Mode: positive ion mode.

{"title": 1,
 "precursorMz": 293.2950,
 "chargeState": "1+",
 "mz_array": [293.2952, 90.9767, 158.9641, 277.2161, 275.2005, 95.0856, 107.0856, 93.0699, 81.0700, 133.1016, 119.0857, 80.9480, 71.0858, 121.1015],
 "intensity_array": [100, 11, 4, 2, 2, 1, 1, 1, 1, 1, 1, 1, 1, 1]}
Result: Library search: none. No formula scored well. By mass alone: 121.1015 C9H13+, 107.0856 C8H11+, 95.0856 C7H11+, 93.0699 C7H9+, 81.0700 C6H9+, 71.0858 C5H11+. Retention time: 5.5 min.

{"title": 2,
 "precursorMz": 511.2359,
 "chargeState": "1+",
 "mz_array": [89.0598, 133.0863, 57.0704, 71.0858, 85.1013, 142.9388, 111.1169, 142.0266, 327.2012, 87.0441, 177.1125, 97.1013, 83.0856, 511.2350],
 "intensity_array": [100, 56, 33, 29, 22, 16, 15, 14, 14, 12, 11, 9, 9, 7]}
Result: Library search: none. Tentative formulas, best first: C26H39O8S+ 0.68. If C26H39O8S+: main product ions: 327.2012 C14H31O8+, 177.1125 C8H17O4+, 133.0863 C6H13O3+, 111.1169 C8H15+, 97.1013 C7H13+, 89.0598 C4H9O2+, 87.0441 C4H7O2+, 85.1013 C6H13+, 83.0856 C6H11+, 71.0858 C5H11+, 57.0704 C4H9+. Retention time: 5.6 min.

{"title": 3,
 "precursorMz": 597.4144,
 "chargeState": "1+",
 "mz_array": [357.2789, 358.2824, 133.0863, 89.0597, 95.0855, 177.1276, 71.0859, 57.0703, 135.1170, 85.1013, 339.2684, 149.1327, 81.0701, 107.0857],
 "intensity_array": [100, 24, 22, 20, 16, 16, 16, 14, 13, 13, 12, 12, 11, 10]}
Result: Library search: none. No formula scored well. By mass alone: 149.1327 C11H17+, 135.1170 C10H15+, 133.0863 C6H13O3+, 107.0857 C8H11+, 95.0855 C7H11+, 89.0597 C4H9O2+, 85.1013 C6H13+, 81.0701 C6H9+, 71.0859 C5H11+, 57.0703 C4H9+. Often a marker: 133.0863 (polyethylene glycol unit), 89.0597 (polyethylene glycol unit); isomers are possible. Retention time: 6.4 min.

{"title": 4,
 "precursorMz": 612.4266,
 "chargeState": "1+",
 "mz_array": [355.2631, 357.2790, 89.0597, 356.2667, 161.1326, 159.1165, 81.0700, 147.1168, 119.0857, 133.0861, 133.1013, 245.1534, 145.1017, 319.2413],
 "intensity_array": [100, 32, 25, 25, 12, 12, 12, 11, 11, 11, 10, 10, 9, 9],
 "label": ["C24H35O2+", "C24H37O2+", "", "", "C12H17+", "C12H15+", "C6H9+", "C11H15+", "C9H11+", "", "C10H13+", "C16H21O2+", "C11H13+", "C24H31+"]}
Result: Ion formula probably C37H58NO6+. Retention time: 6.5 min.

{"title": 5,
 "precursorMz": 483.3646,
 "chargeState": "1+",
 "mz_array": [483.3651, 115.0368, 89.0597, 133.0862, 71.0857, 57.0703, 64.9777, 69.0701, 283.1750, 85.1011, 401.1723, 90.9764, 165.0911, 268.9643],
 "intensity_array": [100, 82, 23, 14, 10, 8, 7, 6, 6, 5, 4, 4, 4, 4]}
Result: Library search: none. No formula scored well. By mass alone: 133.0862 C6H13O3+, 89.0597 C4H9O2+, 85.1011 C6H13+, 71.0857 C5H11+, 69.0701 C5H9+, 57.0703 C4H9+. Often a marker: 133.0862 (polyethylene glycol unit), 89.0597 (polyethylene glycol unit); isomers are possible. Retention time: 6.5 min.

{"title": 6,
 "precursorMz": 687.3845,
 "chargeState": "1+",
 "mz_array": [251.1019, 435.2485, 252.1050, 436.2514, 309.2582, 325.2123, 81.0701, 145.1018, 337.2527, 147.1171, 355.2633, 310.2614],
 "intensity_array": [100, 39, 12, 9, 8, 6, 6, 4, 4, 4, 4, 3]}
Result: Ion formula probably C37H55N2O10+. Retention time: 6.7 min.

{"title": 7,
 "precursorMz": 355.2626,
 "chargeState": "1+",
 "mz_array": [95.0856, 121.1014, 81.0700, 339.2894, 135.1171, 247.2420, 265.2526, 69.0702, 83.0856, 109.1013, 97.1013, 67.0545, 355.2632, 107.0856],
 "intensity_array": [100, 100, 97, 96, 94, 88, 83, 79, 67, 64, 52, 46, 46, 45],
 "label": ["C7H11+", "C9H13+", "C6H9+", "", "C10H15+", "C18H31+", "", "C5H9+", "C6H11+", "C8H13+", "C7H13+", "C5H7+", "precursor", "C8H11+"]}
Result: Ion formula probably C24H35O2+. Retention time: 6.7 min.

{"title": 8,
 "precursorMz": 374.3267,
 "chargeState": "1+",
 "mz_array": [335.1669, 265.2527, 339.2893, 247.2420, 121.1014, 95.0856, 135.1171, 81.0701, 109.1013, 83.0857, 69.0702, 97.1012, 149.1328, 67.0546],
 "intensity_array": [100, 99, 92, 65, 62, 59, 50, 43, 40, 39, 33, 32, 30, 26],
 "label": ["", "C18H33O+", "C21H39O3+", "C18H31+", "C9H13+", "C7H11+", "C10H15+", "C6H9+", "C8H13+", "C6H11+", "C5H9+", "C7H13+", "C11H17+", "C5H7+"]}
Result: Composition C21H44NO4+; not identified further. Retention time: 6.7 min.

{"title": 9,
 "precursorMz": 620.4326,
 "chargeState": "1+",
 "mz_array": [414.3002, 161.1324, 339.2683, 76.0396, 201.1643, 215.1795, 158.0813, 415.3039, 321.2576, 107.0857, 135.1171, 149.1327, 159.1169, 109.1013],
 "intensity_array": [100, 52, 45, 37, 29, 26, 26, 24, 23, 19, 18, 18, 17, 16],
 "label": ["C26H40NO3+", "C12H17+", "C24H35O+", "C2H6NO2+", "C15H21+", "C16H23+", "C7H12NO3+", "", "C24H33+", "C8H11+", "C10H15+", "C11H17+", "C12H15+", "C8H13+"]}
Result: Ion formula probably C39H58NO5+. Retention time: 6.8 min.

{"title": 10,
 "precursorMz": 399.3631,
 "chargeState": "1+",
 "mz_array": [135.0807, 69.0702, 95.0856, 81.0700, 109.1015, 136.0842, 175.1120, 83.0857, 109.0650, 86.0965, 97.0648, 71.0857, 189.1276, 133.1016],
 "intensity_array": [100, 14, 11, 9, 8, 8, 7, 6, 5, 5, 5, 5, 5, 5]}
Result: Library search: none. Tentative formulas, best first: C28H47O+ 0.53. If C28H47O+: fragment formulas: 189.1276 C13H17O+, 175.1120 C12H15O+, 135.0807 C9H11O+, 133.1016 C10H13+, 109.1015 C8H13+, 109.0650 C7H9O+, 97.0648 C6H9O+, 95.0856 C7H11+, 83.0857 C6H11+, 81.0700 C6H9+, 71.0857 C5H11+, 69.0702 C5H9+. Retention time: 6.8 min.

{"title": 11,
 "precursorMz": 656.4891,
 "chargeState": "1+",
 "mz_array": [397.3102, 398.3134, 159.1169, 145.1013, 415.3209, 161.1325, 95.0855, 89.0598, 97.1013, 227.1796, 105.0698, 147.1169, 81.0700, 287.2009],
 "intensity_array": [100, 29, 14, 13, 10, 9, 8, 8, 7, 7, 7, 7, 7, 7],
 "label": ["C27H41O2+", "", "C12H15+", "C11H13+", "C27H43O3+", "C12H17+", "C7H11+", "", "C7H13+", "C17H23+", "C8H9+", "C11H15+", "C6H9+", "C19H27O2+"]}
Result: Ion formula probably C40H66NO6+. Retention time: 7.1 min.

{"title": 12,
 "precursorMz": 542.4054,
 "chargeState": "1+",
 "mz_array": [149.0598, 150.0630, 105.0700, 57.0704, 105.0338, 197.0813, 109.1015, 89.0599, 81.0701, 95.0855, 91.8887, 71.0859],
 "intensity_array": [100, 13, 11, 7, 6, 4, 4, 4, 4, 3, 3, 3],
 "label": ["C9H9O2+", "", "C8H9+", "C4H9+", "C7H5O+", "C10H13O4+", "C8H13+", "", "", "", "", ""]}
Result: [M+NH4]+ of C30H52O7; a weak lead is CCCCCCCCCCCCCOCCOCCOCCOCCOCCOC(=O)c1ccccc1 or something close to it. Class: Benzene and substituted derivatives. Retention time: 7.2 min.
Candidates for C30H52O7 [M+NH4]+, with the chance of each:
- 54% CCCCCCCCCCCCCOCCOCCOCCOCCOCCOC(=O)c1ccccc1
- 46% other

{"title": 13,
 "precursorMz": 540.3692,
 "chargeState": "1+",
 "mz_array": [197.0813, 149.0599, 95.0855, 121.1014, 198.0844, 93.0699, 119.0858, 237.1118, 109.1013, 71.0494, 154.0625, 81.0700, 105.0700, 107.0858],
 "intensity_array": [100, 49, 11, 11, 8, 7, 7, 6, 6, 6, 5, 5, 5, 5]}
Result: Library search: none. Tentative formulas, best first: C33H50NO5+ 0.68. If C33H50NO5+: main product ions: 237.1118 C13H17O4+, 197.0813 C10H13O4+, 149.0599 C9H9O2+, 121.1014 C9H13+, 119.0858 C9H11+, 109.1013 C8H13+, 107.0858 C8H11+, 105.0700 C8H9+, 95.0855 C7H11+, 93.0699 C7H9+, 81.0700 C6H9+, 71.0494 C4H7O+. Retention time: 7.2 min.

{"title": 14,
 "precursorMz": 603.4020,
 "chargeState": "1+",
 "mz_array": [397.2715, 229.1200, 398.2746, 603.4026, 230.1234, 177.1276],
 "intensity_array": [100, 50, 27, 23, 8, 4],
 "label": ["C24H38NaO3+", "C13H18NaO2+", "", "precursor", "", ""]}
Result: Ion formula probably C37H56NaO5+. Retention time: 7.3 min.

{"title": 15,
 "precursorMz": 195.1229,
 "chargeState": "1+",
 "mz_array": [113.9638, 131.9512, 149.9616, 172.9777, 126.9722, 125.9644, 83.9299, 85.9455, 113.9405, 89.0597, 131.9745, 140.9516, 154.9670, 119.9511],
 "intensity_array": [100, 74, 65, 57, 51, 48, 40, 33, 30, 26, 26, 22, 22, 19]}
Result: Reads as inorganic or metal-containing ion. Retention time: 8.3 min.

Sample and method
Organism: Homo sapiens
MS platform: Q Exactive
Study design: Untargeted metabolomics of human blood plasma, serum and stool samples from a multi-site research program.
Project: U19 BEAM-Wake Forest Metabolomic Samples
